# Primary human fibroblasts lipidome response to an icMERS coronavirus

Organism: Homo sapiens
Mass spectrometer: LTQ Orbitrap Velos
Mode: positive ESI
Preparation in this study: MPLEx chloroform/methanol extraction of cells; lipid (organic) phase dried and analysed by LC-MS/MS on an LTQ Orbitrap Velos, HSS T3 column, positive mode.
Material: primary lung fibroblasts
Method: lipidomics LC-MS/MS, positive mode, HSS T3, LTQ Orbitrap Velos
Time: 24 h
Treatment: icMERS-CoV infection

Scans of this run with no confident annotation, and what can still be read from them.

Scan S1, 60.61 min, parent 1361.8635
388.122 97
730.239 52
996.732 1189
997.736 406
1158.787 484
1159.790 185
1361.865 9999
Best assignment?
Precursor loses C8H13NO5 to 1158.787. Likely formula C68H126N2O23 ([M+Na]+, ion C68H126N2NaO23+).
Possible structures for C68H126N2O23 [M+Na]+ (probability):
12% Gb4Cer d18:1/24:0, CCCCCCCCCCCCCC=CC(O)C(COC1OC(CO)C(OC2OC(CO)C(OC3OC(CO)C(O)C(OC4OC(CO)C(O)C(O)C4NC(C)=O)C3O)C(O)C2O)C(O)C1O)NC(=O)CCCCCCCCCCCCCCCCCCCCCCC
88% something else

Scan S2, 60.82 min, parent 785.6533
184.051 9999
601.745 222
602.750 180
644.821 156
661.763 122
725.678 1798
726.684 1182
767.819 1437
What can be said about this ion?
Likely the lipid SM 40:2;O2 (C45H89N2O6P, [M+H]+).

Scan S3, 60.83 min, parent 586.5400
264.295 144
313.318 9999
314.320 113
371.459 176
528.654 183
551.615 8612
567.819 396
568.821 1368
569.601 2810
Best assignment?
Ion formula C35H72NO5+; adduct and structure open. A better scan would help confirm this. Much of the strong signal is not assigned to this ion.

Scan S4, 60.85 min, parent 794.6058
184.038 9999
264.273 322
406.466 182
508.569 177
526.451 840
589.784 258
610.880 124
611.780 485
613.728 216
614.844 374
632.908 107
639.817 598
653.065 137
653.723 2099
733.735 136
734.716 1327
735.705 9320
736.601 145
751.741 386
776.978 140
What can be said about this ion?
Likely formula C46H84NO7P ([M+H]+, ion C46H85NO7P+). Much of the strong signal is not assigned to this ion.

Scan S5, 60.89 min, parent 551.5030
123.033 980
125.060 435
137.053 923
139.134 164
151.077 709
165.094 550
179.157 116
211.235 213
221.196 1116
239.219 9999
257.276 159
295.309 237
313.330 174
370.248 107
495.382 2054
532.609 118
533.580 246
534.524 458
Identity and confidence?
Best ion formula, uncertain: C35H67O4+. A better scan would help confirm this. Much of the strong signal is not assigned to this ion.

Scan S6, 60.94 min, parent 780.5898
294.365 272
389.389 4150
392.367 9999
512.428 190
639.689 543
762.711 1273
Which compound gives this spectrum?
Best ion formula, uncertain: C45H83NO7P+.

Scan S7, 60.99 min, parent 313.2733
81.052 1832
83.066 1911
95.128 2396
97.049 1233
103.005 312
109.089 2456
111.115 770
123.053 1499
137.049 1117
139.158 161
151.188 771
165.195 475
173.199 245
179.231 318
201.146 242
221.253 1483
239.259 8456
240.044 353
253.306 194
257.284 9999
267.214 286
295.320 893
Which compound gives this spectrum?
Best ion formula, uncertain: C19H37O3+.

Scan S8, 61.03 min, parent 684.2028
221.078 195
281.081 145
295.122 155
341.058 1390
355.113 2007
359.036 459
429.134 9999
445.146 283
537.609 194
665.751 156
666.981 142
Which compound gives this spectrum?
Reads as siloxane background ion. A better scan would help confirm this.

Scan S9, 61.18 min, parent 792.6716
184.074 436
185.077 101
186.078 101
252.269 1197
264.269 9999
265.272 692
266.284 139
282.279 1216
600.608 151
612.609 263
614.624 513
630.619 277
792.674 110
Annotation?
Likely the lipid HexCer 42:2;O2 (C48H91NO8, [M+H-H2O]+).

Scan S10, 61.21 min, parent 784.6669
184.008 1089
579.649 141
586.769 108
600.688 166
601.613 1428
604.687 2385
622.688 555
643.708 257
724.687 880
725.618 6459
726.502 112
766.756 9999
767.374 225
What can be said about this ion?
Ion formula C46H90NO8+; adduct and structure open. A better scan would help confirm this.

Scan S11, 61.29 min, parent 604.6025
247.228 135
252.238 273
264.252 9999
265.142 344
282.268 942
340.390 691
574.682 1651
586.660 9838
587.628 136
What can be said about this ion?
Ion formula C40H78NO2+; adduct and structure open. A better scan would help confirm this. Much of the strong signal is not assigned to this ion.

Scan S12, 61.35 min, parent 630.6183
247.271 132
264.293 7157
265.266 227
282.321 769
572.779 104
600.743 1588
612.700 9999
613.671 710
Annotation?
Ion formula C42H80NO2+; adduct and structure open. A better scan would help confirm this. Much of the strong signal is not assigned to this ion.

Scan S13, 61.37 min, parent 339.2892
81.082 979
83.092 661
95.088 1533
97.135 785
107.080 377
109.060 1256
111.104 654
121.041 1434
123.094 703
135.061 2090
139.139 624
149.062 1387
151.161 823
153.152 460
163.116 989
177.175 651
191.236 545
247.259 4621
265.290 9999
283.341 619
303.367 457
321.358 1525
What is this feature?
Precursor loses C2H2O3 to 265.290. Best ion formula, uncertain: C21H39O3+. Much of the strong signal is not assigned to this ion.

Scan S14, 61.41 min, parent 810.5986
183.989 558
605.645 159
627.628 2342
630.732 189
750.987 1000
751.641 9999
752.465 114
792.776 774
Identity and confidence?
Best ion formula, uncertain: C46H85NO8P+. A better scan would help confirm this. Much of the strong signal is not assigned to this ion.

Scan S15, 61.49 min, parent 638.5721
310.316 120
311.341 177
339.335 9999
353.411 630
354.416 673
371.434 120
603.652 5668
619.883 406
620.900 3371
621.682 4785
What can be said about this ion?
Best ion formula, uncertain: C39H76NO5+. A better scan would help confirm this. Much of the strong signal is not assigned to this ion.
